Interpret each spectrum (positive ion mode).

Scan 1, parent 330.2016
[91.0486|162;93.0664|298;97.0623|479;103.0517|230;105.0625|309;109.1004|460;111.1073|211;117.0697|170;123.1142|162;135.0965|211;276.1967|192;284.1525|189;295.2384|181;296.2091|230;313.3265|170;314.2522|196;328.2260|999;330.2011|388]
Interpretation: Tentative composition C18H29NNaO3+. This ion alone may not settle the call. Some main peaks are unassigned, so the spectrum may be mixed. tR 22.1 min.

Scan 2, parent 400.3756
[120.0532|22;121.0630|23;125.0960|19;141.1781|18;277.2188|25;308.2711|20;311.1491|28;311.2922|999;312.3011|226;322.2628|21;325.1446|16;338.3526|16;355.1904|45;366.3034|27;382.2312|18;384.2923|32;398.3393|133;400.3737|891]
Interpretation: Tentative composition C24H50NO3+. This scan alone may not settle the call. tR 23.1 min.
Peaks: m/z 311.2922 C20H39O2+ | m/z 400.3737 precursor

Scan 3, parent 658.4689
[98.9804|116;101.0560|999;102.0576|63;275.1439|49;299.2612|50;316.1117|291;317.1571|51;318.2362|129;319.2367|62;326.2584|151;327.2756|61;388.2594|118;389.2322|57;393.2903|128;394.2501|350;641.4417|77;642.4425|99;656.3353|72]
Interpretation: Tentative composition C39H64NO7+. tR 22.7 min.

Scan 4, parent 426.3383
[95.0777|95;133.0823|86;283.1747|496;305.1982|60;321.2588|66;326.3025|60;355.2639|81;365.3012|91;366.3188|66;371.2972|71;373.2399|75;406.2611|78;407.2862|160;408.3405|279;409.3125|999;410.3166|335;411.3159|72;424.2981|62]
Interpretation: Tentative composition C28H44NO2+. tR 21.7 min.
Peaks: m/z 321.2588 C24H33+ | m/z 326.3025 C20H40NO2+ | m/z 355.2639 C24H35O2+ | m/z 409.3125 C28H41O2+

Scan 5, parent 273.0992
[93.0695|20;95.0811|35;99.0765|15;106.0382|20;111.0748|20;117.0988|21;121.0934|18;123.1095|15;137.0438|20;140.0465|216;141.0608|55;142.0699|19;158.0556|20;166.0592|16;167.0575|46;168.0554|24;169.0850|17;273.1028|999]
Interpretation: Tentative composition C18H13N2O+. This scan alone may not settle the call. tR 21.9 min.

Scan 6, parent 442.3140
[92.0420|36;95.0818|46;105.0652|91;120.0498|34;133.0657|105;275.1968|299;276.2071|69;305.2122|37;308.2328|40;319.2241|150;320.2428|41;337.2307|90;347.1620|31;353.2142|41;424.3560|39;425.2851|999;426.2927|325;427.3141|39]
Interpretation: Mass differences fit NH3 to 425.2851. No formula scored well. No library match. tR 23.0 min.

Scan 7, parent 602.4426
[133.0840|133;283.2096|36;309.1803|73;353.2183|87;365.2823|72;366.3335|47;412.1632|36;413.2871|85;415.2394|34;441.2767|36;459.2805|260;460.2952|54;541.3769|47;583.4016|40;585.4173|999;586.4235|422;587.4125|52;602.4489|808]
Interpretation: Mass differences fit NH3 to 585.4173. No formula scored well. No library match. tR 21.6 min.

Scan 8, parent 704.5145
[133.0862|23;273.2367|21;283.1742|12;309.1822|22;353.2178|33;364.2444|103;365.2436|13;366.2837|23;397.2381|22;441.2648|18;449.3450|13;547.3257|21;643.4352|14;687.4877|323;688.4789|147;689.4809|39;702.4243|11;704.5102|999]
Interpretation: Mass differences fit NH3 to 687.4877. Tentative formulas, best first: C45H67N3NaO2+ (score 0.13, explains 94%). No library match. tR 23.1 min.

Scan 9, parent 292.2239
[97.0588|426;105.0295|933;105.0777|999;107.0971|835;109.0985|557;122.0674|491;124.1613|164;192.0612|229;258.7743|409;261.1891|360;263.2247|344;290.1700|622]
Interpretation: Tentative composition C16H31NNaO2+. This ion alone may not settle the call. tR 22.0 min.

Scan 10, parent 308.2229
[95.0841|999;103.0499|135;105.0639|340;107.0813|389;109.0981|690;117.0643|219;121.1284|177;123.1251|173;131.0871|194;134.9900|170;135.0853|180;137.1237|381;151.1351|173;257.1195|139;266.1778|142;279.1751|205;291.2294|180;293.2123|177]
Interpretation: Tentative composition C18H30NO3+. Some main peaks are unassigned, so the spectrum may be mixed. tR 22.0 min.

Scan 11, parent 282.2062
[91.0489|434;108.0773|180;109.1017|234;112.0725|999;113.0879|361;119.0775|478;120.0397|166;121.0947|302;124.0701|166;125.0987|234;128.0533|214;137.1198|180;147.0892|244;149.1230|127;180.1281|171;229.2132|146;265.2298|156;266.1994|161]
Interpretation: By mass alone: 109.1017 C8H13+. No formula scored well. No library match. tR 22.4 min.

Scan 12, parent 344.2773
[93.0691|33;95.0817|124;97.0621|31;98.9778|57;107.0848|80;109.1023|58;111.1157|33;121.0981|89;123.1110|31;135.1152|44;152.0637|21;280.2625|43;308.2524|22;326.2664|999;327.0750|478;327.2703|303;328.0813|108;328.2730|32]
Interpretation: Composition C19H38NO4+; not identified further. Some main peaks are unassigned, so the spectrum may be mixed. tR 22.6 min.

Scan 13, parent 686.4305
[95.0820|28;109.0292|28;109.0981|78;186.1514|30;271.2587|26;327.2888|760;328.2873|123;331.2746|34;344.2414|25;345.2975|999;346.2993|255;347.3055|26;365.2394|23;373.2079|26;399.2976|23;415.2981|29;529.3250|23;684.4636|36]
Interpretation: Tentative composition C32H64NO14+. tR 22.4 min.
Peaks: m/z 327.2888 C20H39O3+ | m/z 345.2975 C20H41O4+

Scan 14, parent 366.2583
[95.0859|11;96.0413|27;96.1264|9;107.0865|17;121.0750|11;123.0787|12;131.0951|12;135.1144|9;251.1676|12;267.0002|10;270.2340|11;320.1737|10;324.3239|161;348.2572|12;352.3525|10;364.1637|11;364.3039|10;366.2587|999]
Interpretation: By mass alone: 107.0865 C8H11+, 95.0859 C7H11+. No formula scored well. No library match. tR 22.2 min.

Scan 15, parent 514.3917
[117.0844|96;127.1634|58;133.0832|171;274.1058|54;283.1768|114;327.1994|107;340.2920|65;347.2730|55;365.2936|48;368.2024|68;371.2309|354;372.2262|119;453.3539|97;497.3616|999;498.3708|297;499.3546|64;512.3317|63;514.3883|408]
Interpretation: Mass differences fit NH3 to 497.3616. No formula scored well. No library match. tR 21.6 min.

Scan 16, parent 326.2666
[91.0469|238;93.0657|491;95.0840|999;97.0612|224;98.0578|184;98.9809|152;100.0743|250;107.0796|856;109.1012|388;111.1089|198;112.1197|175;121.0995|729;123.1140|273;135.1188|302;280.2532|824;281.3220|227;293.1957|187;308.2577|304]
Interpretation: By mass alone: 109.1012 C8H13+, 107.0796 C3H11N2O2+. No formula scored well. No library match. tR 22.1 min.

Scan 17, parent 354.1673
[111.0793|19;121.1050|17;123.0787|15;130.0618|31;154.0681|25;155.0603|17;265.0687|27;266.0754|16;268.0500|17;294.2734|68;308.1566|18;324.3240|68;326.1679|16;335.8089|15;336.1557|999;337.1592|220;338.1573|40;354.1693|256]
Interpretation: Mass differences fit H2O to 336.1557. Tentative formulas, best first: C16H24N3O6+ (score 0.42, explains 62%). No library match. tR 22.2 min.

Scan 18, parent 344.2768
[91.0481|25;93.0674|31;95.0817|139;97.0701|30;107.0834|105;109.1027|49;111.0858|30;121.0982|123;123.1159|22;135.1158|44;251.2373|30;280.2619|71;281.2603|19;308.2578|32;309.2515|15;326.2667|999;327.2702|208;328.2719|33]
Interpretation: Tentative composition C19H38NO4+. This scan alone may not settle the call. tR 21.6 min.
Peaks: m/z 107.0834 C8H11+ | m/z 135.1158 C10H15+ | m/z 280.2619 C18H34NO+ | m/z 326.2667 C19H36NO3+

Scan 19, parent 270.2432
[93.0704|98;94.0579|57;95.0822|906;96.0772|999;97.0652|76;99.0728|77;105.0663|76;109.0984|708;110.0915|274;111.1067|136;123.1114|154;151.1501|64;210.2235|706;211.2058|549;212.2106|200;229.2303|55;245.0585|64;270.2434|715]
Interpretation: Tentative composition C16H32NO2+. Some main peaks are unassigned, so the spectrum may be mixed. tR 22.1 min.

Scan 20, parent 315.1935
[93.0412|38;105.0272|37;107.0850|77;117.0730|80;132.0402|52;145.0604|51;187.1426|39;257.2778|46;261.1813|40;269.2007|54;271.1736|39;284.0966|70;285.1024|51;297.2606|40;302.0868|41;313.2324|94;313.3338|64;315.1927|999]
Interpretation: Tentative composition C20H27O3+. This scan alone may not settle the call. tR 22.0 min.

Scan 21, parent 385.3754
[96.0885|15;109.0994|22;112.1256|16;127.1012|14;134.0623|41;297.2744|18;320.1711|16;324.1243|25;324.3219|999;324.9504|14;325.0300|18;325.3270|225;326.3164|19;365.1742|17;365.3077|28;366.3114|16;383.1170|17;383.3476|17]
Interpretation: Tentative composition C23H49N2O2+. This scan alone may not settle the call. tR 21.8 min.
Ranked candidates for C23H48N2O2 [M+H]+: N,N-dimethyl-3-(octadecanoylamino)propan-1-amine oxide, CCCCCCCCCCCCCCCCCC(=O)NCCC[N+](C)(C)[O-] (0.42) | CC(C)CCCCCCCCCCCCCCC(=O)NCCC[N+](C)(C)[O-] (0.04) | not listed (0.54)
Peaks: m/z 324.3219 C21H42NO+

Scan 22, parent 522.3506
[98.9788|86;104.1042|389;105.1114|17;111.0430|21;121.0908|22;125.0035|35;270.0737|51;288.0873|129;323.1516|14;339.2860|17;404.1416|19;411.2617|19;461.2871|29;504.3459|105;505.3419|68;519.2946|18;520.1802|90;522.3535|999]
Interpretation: Tentative composition C26H53NO7P+. tR 23.1 min.

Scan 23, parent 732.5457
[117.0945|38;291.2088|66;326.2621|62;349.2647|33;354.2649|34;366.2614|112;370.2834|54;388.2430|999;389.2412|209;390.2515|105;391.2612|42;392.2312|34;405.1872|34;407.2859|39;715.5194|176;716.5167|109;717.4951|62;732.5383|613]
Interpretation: Mass differences fit NH3 to 715.5194. Tentative formulas, best first: C40H79NO8P+ (score 0.13, explains 92%). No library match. tR 21.5 min.

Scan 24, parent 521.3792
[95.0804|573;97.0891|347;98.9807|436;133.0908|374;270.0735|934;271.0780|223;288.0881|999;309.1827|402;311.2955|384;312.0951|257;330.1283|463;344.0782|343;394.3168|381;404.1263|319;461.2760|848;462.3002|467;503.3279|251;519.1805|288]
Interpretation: Mass differences fit C3H9N to 462.3002. No formula scored well. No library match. tR 22.9 min.

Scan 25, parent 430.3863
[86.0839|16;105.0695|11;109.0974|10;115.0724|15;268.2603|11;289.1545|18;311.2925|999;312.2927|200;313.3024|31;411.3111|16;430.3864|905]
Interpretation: [M]+ of C25H52NO4; a weak lead is bis(2-hydroxyethyl)-methyl-(2-octadecanoyloxyethyl)azanium, CCCCCCCCCCCCCCCCCC(=O)OCC[N+](C)(CCO)CCO or something close to it. tR 22.6 min.
Ranked candidates: bis(2-hydroxyethyl)-methyl-(2-octadecanoyloxyethyl)azanium, CCCCCCCCCCCCCCCCCC(=O)OCC[N+](C)(CCO)CCO as [M]+ (0.62) | 2-(2-prop-2-enoxyethoxy)ethyl octadecanoate, C=CCOCCOCCOC(=O)CCCCCCCCCCCCCCCCC as [M+NH4]+ (0.04) | 2-[2-[2-(methylamino)ethoxy]ethoxy]ethyl octadecanoate, CCCCCCCCCCCCCCCCCC(=O)OCCOCCOCCNC as [M+H]+ (0.03) | not listed (0.31)
Peaks: m/z 311.2925 C20H39O2+ | m/z 430.3864 precursor

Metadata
Source: Bacteria (unidentified marine isolate)
MS platform: micrOTOF-Q II
Run details: extract: ethyl acetate; insecticidal activity class: C; medium: A1 liquid medium; method: C18 reverse phase, ESI positive, micrOTOF-Q II; material: bacterial culture extract
Dataset: Dataset Creation from GNPS Molcular Networking
